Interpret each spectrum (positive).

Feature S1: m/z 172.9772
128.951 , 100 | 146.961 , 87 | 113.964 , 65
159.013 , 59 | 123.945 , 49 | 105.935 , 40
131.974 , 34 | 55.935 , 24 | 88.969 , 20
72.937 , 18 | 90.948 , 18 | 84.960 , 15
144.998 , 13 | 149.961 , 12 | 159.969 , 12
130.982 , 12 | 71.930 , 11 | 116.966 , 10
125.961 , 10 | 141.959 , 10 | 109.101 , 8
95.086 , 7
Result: Reads as inorganic or metal-containing ion. Retention 0.4 min.

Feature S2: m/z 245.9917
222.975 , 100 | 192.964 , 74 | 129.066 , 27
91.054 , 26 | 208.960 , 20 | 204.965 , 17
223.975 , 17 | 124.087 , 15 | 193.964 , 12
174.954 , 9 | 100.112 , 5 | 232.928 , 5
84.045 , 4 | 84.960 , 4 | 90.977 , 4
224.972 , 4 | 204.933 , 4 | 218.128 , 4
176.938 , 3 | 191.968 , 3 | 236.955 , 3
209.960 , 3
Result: Reads as inorganic or metal-containing ion. Retention 0.4 min.

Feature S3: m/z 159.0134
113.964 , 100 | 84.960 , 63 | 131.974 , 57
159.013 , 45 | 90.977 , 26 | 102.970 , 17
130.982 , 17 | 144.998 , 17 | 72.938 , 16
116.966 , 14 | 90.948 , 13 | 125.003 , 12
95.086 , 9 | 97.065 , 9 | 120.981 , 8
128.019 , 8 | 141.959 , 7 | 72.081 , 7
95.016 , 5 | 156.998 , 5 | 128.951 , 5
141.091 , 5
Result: Reads as inorganic or metal-containing ion. Retention 0.4 min.

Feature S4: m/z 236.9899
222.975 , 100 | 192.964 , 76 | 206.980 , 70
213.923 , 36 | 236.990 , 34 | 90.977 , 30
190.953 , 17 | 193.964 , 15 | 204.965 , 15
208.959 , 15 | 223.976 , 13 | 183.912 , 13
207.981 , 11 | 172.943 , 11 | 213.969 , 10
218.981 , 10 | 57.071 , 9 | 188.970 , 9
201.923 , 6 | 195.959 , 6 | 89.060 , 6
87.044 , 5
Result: Reads as inorganic or metal-containing ion. Retention 0.4 min.

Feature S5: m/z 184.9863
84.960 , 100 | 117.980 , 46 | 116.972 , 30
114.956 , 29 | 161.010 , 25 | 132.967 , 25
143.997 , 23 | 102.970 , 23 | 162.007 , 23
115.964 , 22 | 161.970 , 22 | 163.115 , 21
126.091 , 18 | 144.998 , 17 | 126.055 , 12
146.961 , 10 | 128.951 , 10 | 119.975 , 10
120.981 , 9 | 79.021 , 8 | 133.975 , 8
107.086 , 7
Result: Reads as inorganic or metal-containing ion. Retention 0.4 min.

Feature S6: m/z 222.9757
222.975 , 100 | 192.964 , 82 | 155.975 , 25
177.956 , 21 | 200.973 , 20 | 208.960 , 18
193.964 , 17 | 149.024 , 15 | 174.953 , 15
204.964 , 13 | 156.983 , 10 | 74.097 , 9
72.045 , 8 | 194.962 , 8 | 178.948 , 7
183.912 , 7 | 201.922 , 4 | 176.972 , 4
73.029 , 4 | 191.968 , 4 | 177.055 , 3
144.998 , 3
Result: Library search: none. No formula scored well. Losses from the precursor: H2O to 204.964, CH2O to 192.964. Retention 0.4 min.

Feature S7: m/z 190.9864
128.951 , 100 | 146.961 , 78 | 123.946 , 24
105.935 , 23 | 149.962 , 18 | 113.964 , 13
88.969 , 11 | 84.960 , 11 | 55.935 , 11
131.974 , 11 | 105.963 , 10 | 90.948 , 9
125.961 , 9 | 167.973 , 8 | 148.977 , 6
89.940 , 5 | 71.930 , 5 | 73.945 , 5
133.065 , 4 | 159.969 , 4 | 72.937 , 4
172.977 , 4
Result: Reads as inorganic or metal-containing ion. Retention 0.4 min.

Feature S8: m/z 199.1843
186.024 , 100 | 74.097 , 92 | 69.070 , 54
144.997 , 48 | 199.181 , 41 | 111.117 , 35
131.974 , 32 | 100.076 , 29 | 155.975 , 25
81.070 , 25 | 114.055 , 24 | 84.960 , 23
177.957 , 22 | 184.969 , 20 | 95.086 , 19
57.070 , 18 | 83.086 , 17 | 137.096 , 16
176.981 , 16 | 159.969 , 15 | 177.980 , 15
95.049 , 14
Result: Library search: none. No formula scored well. Retention 0.5 min.

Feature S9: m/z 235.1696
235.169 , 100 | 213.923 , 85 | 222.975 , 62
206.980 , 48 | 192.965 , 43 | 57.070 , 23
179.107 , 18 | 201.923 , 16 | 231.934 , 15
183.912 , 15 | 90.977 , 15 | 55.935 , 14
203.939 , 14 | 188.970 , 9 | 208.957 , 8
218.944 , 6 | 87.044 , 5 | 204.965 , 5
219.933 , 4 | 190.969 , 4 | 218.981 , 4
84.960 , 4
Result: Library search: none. No formula scored well. Losses from the precursor: C4H8 to 179.107. By mass alone: 87.044 C4H7O2+, 57.070 C4H9+. Retention 0.5 min.

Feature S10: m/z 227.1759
100.112 , 100 C6H14N+ | 227.176 , 47 C12H23N2O2+ (precursor) | 209.165 , 28 C12H21N2O+
101.115 , 8 | 210.168 , 5 | 83.086 , 5 C6H11+
55.055 , 3
Result: Likely formula C12H22N2O2 ([M+H]+, ion C12H23N2O2+). Retention 0.5 min.
Possible structures for C12H22N2O2 [M+H]+ (probability): 1,8-diazacyclotetradecane-2,7-dione, O=C1CCCCC(=O)NCCCCCCN1: 38%; something else: 62%

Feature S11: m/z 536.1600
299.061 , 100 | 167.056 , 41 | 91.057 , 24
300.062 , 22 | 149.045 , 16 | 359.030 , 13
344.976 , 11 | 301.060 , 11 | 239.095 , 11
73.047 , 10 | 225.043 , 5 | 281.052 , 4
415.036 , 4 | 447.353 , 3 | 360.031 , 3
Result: Reads as siloxane background ion. Retention 0.5 min.

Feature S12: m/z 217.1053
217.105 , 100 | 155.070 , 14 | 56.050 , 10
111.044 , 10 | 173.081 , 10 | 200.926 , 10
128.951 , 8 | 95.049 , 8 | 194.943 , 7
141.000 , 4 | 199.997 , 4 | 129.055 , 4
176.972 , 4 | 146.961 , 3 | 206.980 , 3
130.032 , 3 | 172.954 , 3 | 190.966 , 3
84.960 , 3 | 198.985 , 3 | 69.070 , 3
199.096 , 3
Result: Best ion formula, uncertain: C9H14N4NaO+. A better scan would help confirm this. Retention 0.5 min.

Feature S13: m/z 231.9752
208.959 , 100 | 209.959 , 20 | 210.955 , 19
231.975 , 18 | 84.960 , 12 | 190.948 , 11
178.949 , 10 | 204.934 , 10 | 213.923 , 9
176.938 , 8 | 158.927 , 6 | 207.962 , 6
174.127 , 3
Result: Reads as inorganic or metal-containing ion. Retention 0.5 min.

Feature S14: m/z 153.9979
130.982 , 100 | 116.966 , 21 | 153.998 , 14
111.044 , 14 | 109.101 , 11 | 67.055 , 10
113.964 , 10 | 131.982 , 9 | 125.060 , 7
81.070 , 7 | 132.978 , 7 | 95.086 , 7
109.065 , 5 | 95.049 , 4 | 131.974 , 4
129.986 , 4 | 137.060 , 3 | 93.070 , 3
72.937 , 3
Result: Reads as inorganic or metal-containing ion. A better scan would help confirm this. Retention 0.5 min.

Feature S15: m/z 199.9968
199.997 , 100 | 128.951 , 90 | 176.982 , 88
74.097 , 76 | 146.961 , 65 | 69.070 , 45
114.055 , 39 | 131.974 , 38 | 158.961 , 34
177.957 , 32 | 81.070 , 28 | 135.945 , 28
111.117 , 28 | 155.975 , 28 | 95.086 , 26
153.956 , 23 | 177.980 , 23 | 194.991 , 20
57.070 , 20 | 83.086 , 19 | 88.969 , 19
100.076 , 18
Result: Reads as inorganic or metal-containing ion. Retention 0.6 min.

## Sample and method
Acquired on: Q Exactive
Study design: Data set from a Q Exactive LC-MS/MS study of a cyclic peptide natural product, 94NPD2, which is similar to veraguamides. The runs include the sample, related fraction, blanks and a standard mix; no comparison between biological conditions is designed.
Sample metadata: method: Q Exactive, Vanquish, DDA, positive mode; run type: blank
Study: cyclic peptide 94NPD2 - positive mode
